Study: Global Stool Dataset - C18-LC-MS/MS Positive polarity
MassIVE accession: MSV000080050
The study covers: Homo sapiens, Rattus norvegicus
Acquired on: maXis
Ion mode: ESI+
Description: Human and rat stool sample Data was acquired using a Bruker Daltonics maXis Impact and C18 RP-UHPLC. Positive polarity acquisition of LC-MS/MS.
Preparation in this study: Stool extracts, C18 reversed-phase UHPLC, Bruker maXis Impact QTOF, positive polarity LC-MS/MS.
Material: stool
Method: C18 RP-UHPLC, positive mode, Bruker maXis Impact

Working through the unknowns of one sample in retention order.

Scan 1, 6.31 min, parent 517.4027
m/z 517.403 intensité 999 = precursor; m/z 145.133 intensité 253 = C7H17N2O+; m/z 128.107 intensité 134 = C7H14NO+; m/z 499.392 intensité 51 = C31H51N2O3+; m/z 146.137 intensité 22; m/z 310.182 intensité 20; m/z 180.103 intensité 19 = C10H14NO2+; m/z 455.401 intensité 17 = C30H51N2O+; m/z 355.266 intensité 16 = C24H35O2+; m/z 444.347 intensité 14 = C28H46NO3+
Annotation: The ion is C31H53N2O4+. This scan alone may not settle the call.

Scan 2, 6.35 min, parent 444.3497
m/z 444.350 intensité 999 = precursor; m/z 337.256 intensité 30; m/z 245.154 intensité 27 = C16H21O2+; m/z 355.263 intensité 27 = C24H35O2+; m/z 159.116 intensité 20; m/z 319.247 intensité 20; m/z 426.338 intensité 19 = C28H44NO2+; m/z 163.114 intensité 19; m/z 145.102 intensité 18 = C11H13+; m/z 123.081 intensité 16 = C8H11O+
Annotation: Ion formula probably C28H46NO3+. Likely class: Steroids and steroid derivatives.

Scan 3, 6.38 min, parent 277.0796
m/z 165.071 intensité 999 = C13H9+; m/z 241.103 intensité 383 = C19H13+; m/z 242.109 intensité 253; m/z 199.032 intensité 212 = C13H8Cl+; m/z 166.074 intensité 137; m/z 277.080 intensité 87 = precursor; m/z 240.093 intensité 66; m/z 239.087 intensité 46; m/z 243.113 intensité 41; m/z 201.029 intensité 36
Annotation: [M+H-H2O]+ of C19H15ClO; a weak lead is (2-Chlorophenyl)diphenylmethanol, OC(c1ccccc1)(c1ccccc1)c1ccccc1Cl or something close to it. Likely class: Triphenyl compounds.
Structure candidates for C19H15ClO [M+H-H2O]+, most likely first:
(2-Chlorophenyl)diphenylmethanol, OC(c1ccccc1)(c1ccccc1)c1ccccc1Cl 0.44
something else 0.56

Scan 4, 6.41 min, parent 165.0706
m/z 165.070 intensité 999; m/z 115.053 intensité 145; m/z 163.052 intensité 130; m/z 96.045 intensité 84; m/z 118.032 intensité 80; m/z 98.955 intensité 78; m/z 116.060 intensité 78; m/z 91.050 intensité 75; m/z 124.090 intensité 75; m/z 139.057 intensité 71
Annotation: Ion formula probably C13H9+. This scan alone may not settle the call.

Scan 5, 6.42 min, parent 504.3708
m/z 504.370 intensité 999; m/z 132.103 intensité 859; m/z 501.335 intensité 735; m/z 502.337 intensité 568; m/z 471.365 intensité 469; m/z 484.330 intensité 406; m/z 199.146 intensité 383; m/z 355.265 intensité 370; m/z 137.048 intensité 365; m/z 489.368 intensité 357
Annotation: Ion formula probably C30H50NO5+.

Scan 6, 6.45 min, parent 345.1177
m/z 165.071 intensité 999 = C13H9+; m/z 277.080 intensité 672 = C19H14Cl+; m/z 242.110 intensité 280; m/z 241.103 intensité 238 = C19H13+; m/z 279.077 intensité 167; m/z 199.032 intensité 144 = C13H8Cl+; m/z 166.074 intensité 114; m/z 278.083 intensité 110; m/z 243.114 intensité 41; m/z 201.029 intensité 34
Annotation: [M+H]+ of C22H17ClN2, probably clotrimazole, Clc1ccccc1C(c1ccccc1)(c1ccccc1)n1ccnc1. Likely class: Triphenyl compounds.
Structure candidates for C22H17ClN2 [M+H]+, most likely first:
clotrimazole, Clc1ccccc1C(c1ccccc1)(c1ccccc1)n1ccnc1 0.85
TRA, Clc1ccccc1C(c1ccccc1)(c1ccccc1)n1cccn1 0.09
something else 0.06

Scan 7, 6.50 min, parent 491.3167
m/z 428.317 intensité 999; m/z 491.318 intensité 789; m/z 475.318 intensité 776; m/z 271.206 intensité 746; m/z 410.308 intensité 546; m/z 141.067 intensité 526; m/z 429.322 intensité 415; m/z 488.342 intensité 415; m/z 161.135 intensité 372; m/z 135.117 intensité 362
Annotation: Tentative formulas, best first: C27H43N2O6+ (82% of fragment height).

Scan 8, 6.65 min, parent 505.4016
m/z 505.401 intensité 999 = precursor; m/z 487.394 intensité 663 = C30H51N2O3+; m/z 488.395 intensité 226; m/z 131.119 intensité 221 = C6H15N2O+; m/z 132.103 intensité 179 = C6H14NO2+; m/z 114.091 intensité 177 = C6H12NO+; m/z 357.276 intensité 176 = C19H37N2O4+; m/z 355.265 intensité 140; m/z 229.158 intensité 123 = C16H21O+; m/z 149.132 intensité 116 = C11H17+
Annotation: Ion formula probably C30H53N2O4+.

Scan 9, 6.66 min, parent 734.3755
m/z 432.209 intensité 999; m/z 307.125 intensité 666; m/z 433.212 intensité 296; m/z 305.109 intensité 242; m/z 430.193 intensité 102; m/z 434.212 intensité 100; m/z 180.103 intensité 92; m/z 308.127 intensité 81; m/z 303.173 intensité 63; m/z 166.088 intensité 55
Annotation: Tentative formulas, best first: C45H52NO8+ (95% of fragment height).

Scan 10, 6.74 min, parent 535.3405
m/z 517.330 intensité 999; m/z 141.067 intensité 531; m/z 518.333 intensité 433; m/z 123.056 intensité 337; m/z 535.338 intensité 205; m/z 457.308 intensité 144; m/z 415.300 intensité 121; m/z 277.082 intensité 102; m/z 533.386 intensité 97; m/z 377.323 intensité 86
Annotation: Tentative formulas, best first: C29H47N2O7+ (85% of fragment height). If C29H47N2O7+: fragments: 517.330 C29H45N2O6+, 457.308 C27H41N2O4+, 415.300 C25H39N2O3+, 377.323 C28H41+, 277.082 C13H13N2O5+, 141.067 C6H9N2O2+, 123.056 C6H7N2O+. Neutral losses: H2O to 517.330.

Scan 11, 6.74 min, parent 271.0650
m/z 218.085 intensité 999; m/z 253.054 intensité 679 = C15H10ClN2+; m/z 217.076 intensité 303 = C15H9N2+; m/z 271.065 intensité 200 = precursor; m/z 255.054 intensité 181; m/z 219.086 intensité 180; m/z 252.045 intensité 122; m/z 191.071 intensité 101; m/z 150.010 intensité 97 = C8H5ClN+; m/z 254.053 intensité 81
Annotation: Ion C15H12ClN2O+, likely [M+H]+ of C15H11ClN2O; structure open.

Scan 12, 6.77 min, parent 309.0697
m/z 273.091 intensité 999 = C19H13O2+; m/z 181.067 intensité 684 = C13H9O+; m/z 309.069 intensité 659 = precursor; m/z 274.099 intensité 347; m/z 153.070 intensité 247 = C12H9+; m/z 152.061 intensité 177; m/z 257.098 intensité 173 = C19H13O+; m/z 182.070 intensité 168; m/z 245.098 intensité 162 = C18H13O+; m/z 231.025 intensité 139
Annotation: Ion formula probably C19H14ClO2+.

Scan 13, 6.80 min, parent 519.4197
m/z 519.419 intensité 999 = precursor; m/z 501.408 intensité 367 = C31H53N2O3+; m/z 145.134 intensité 345 = C7H17N2O+; m/z 128.107 intensité 153 = C7H14NO+; m/z 502.413 intensité 139; m/z 517.331 intensité 65; m/z 146.138 intensité 62; m/z 147.119 intensité 48; m/z 145.101 intensité 47 = C11H13+; m/z 133.100 intensité 44
Annotation: [M+H]+ of C31H54N2O4; best candidate, uncertain: CC(=O)NCCCCCNC1CCC2(C)C(C1)CC(O)C1C2CCC2(C)C(C(C)CCC(=O)O)CCC12. Likely class: Steroids and steroid derivatives.
Structure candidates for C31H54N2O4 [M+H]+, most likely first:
CC(=O)NCCCCCNC1CCC2(C)C(C1)CC(O)C1C2CCC2(C)C(C(C)CCC(=O)O)CCC12 0.55
CCC(=O)NCCCCNC1CCC2(C)C(C1)CC(O)C1C2CCC2(C)C(C(C)CCC(=O)O)CCC12 (in silico) 0.03
CC(=O)NCCCCCNC1CC2CC(O)CCC2(C)C2CCC3(C)C(C(C)CCC(=O)O)CCC3C12 (in silico) 0.03
something else 0.39

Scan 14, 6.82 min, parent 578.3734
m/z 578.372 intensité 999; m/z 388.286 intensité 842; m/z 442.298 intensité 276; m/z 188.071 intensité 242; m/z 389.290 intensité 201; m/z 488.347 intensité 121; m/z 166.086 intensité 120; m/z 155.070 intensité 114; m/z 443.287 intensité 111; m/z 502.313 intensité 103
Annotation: No confident match or formula.

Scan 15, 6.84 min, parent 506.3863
m/z 159.116 intensité 999 = C12H15+; m/z 131.086 intensité 919 = C10H11+; m/z 147.118 intensité 870 = C11H15+; m/z 247.171 intensité 823 = C16H23O2+; m/z 187.149 intensité 786 = C14H19+; m/z 221.154 intensité 697 = C14H21O2+; m/z 143.084 intensité 670; m/z 357.280 intensité 661 = C24H37O2+; m/z 485.339 intensité 644; m/z 183.116 intensité 641
Annotation: Ion formula probably C30H52NO5+.

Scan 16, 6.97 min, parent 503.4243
m/z 503.424 intensité 999 = precursor; m/z 145.134 intensité 337 = C7H17N2O+; m/z 128.107 intensité 119 = C7H14NO+; m/z 184.073 intensité 47; m/z 159.122 intensité 46; m/z 501.383 intensité 43; m/z 109.101 intensité 42 = C8H13+; m/z 249.188 intensité 41 = C16H25O2+; m/z 359.298 intensité 35 = C24H39O2+; m/z 149.133 intensité 34 = C11H17+
Annotation: [M+H]+ of C31H54N2O3; a weak lead is CC(=O)NCCCCCNC1CCC2(C)C(CCC3C2CCC2(C)C(C(C)CCC(=O)O)CCC32)C1 or something close to it. Likely class: Steroids and steroid derivatives.
Structure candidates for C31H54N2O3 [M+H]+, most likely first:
CC(=O)NCCCCCNC1CCC2(C)C(CCC3C2CCC2(C)C(C(C)CCC(=O)O)CCC32)C1 0.07
CC(=O)NCCCCCNC(=O)CCC(C)C1CCC2C3CCC4CC(O)CCC4(C)C3CCC12C (in silico) 0.04
something else 0.89

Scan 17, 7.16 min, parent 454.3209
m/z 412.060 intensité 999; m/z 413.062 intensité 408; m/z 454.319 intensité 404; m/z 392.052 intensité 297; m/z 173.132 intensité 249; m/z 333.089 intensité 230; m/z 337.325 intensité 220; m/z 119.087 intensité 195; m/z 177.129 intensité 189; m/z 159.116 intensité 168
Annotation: Small ions: 119.087 C9H11+.

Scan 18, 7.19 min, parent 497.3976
m/z 379.335 intensité 999 = C23H43N2O2+; m/z 380.337 intensité 318; m/z 320.294 intensité 152 = C21H38NO+; m/z 145.134 intensité 123 = C7H17N2O+; m/z 128.109 intensité 122 = C7H14NO+; m/z 184.075 intensité 116; m/z 381.339 intensité 82; m/z 364.293 intensité 51; m/z 145.103 intensité 50 = C11H13+; m/z 135.119 intensité 46
Annotation: Ion formula probably C28H53N2O5+.

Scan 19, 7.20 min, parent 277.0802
m/z 165.071 intensité 999 = C13H9+; m/z 241.103 intensité 396 = C19H13+; m/z 242.111 intensité 230; m/z 199.033 intensité 143 = C13H8Cl+; m/z 166.075 intensité 90; m/z 201.028 intensité 89; m/z 239.088 intensité 82; m/z 277.080 intensité 76 = precursor; m/z 226.078 intensité 70; m/z 243.111 intensité 56
Annotation: [M+H-H2O]+ of C19H15ClO; a weak lead is (2-Chlorophenyl)diphenylmethanol, OC(c1ccccc1)(c1ccccc1)c1ccccc1Cl or something close to it. Likely class: Triphenyl compounds.
Structure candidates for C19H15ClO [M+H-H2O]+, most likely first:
(2-Chlorophenyl)diphenylmethanol, OC(c1ccccc1)(c1ccccc1)c1ccccc1Cl 0.43
something else 0.57

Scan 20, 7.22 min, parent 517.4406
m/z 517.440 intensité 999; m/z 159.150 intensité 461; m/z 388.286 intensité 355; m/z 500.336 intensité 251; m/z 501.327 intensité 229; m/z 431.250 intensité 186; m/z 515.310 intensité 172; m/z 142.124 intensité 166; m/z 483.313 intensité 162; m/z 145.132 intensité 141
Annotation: Small ions: 142.124 C8H16NO+.

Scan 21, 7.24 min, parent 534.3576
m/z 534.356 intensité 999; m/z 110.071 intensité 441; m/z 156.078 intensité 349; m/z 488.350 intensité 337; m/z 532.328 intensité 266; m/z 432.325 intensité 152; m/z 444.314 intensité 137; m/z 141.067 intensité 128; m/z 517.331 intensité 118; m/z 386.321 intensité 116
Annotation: Tentative formulas, best first: C29H48N3O6+ (77% of fragment height). If right, neutral C29H47N3O6, [M+H]+. If C29H48N3O6+: fragment formulas: 517.331 C29H45N2O6+, 488.350 C28H46N3O4+, 444.314 C27H42NO4+, 432.325 C25H42N3O3+, 386.321 C24H40N3O+, 156.078 C6H10N3O2+, 141.067 C6H9N2O2+, 110.071 C5H8N3+. Neutral losses: NH3 to 517.331, CH2O2 to 488.350.

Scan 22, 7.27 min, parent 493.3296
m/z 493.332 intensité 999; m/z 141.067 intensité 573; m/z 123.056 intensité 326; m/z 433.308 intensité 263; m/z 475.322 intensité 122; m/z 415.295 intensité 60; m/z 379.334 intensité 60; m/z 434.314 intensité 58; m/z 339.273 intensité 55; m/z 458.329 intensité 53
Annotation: Tentative formulas, best first: C27H45N2O6+ (82% of fragment height); C25H46N2NaO6+ (79% of fragment height). If C27H45N2O6+: assigned ions: 475.322 C27H43N2O5+, 433.308 C25H41N2O4+, 415.295 C25H39N2O3+, 379.334 C23H43N2O2+, 339.273 C24H35O+, 141.067 C6H9N2O2+, 123.056 C6H7N2O+. Neutral losses: C2H4O2 to 433.308.

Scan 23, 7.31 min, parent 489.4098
m/z 489.409 intensité 999 = precursor; m/z 162.113 intensité 332 = C7H16NO3+; m/z 114.092 intensité 210 = C6H12NO+; m/z 131.119 intensité 183 = C6H15N2O+; m/z 163.116 intensité 151; m/z 141.067 intensité 115 = C6H9N2O2+; m/z 472.354 intensité 74; m/z 109.101 intensité 68 = C8H13+; m/z 121.101 intensité 68 = C9H13+; m/z 135.118 intensité 66 = C10H15+
Annotation: Ion formula probably C30H53N2O3+.

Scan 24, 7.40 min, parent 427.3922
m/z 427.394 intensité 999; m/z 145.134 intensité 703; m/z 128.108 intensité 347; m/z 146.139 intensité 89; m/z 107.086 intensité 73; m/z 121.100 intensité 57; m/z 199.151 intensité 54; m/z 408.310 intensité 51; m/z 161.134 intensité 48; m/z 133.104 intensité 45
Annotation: Tentative formulas, best first: C25H51N2O3+ (67% of fragment height). If right, neutral C25H50N2O3, [M+H]+. If C25H51N2O3+: peaks explained: 199.151 C15H19+, 161.134 C12H17+, 145.134 C7H17N2O+, 128.108 C7H14NO+, 121.100 C9H13+, 107.086 C8H11+.

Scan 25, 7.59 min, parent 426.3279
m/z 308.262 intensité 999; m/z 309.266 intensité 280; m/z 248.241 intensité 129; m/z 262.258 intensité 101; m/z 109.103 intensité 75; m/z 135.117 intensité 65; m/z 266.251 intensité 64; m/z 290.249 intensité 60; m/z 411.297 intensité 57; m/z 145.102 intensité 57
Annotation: Small ions: 145.102 C11H13+, 109.103 C8H13+.

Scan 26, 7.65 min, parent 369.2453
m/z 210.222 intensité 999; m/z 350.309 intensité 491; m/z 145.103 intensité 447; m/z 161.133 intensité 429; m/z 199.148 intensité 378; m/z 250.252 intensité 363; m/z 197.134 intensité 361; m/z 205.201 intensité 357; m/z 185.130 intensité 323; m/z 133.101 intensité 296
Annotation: Ion formula probably C24H33O3+. Some main peaks are unassigned, so the spectrum may be mixed.

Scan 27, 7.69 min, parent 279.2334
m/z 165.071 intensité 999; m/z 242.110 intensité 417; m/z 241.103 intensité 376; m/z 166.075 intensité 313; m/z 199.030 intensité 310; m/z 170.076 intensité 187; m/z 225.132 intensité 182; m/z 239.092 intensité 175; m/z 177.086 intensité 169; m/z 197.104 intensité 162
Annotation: Unknown.

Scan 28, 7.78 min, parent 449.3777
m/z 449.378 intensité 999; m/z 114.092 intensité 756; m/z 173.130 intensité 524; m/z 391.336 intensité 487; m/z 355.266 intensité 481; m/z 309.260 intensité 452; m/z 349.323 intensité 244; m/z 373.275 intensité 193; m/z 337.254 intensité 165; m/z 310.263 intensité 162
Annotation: Tentative formulas, best first: C27H49N2O3+ (66% of fragment height).

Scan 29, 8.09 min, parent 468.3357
m/z 308.261 intensité 999 = C19H34NO2+; m/z 309.264 intensité 183; m/z 248.239 intensité 135 = C17H30N+; m/z 262.257 intensité 79; m/z 174.114 intensité 70 = C8H16NO3+; m/z 135.117 intensité 42 = C10H15+; m/z 149.132 intensité 36; m/z 249.237 intensité 31; m/z 310.268 intensité 30; m/z 109.103 intensité 29
Annotation: Ion formula probably C26H46NO6+. Another ion of the same compound would help confirm this.

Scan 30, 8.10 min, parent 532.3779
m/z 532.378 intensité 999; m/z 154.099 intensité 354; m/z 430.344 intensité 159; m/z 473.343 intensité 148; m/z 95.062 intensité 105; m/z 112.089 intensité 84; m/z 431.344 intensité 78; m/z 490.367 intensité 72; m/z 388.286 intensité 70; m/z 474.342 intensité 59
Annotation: Tentative formulas, best first: C26H56NNaO6P+ (87% of fragment height). Neutral losses: C2H2O to 490.367. Small ions: 95.062 C5H7N2+.

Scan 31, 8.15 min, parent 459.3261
m/z 459.326 intensité 999 = precursor; m/z 141.067 intensité 924 = C6H9N2O2+; m/z 123.056 intensité 398 = C6H7N2O+; m/z 441.317 intensité 154 = C27H41N2O3+; m/z 213.162 intensité 81 = C11H21N2O2+; m/z 145.106 intensité 72; m/z 456.318 intensité 65; m/z 131.087 intensité 65 = C10H11+; m/z 165.091 intensité 57 = C10H13O2+; m/z 161.131 intensité 57
Annotation: Ion formula probably C27H43N2O4+. This scan alone may not settle the call.

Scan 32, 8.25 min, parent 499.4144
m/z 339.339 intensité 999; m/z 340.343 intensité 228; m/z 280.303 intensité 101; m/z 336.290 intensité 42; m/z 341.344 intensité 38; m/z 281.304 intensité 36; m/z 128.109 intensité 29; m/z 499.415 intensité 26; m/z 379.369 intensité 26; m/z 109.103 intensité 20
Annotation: Tentative formulas, best first: C28H55N2O5+ (80% of fragment height). If C28H55N2O5+: fragments: 339.339 C21H43N2O+, 336.290 C21H38NO2+, 280.303 C19H38N+.

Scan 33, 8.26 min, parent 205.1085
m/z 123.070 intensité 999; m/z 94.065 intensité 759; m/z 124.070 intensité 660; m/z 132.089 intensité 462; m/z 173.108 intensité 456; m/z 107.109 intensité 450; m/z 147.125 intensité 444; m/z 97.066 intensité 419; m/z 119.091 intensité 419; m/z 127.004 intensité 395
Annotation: Small ions: 94.065 C6H8N+.

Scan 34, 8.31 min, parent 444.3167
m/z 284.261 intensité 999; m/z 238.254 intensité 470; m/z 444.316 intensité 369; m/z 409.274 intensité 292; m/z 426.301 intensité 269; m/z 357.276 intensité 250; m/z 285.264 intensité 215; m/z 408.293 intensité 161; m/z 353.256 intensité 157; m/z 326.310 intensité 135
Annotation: Neutral losses: 2 H2O to 408.293.
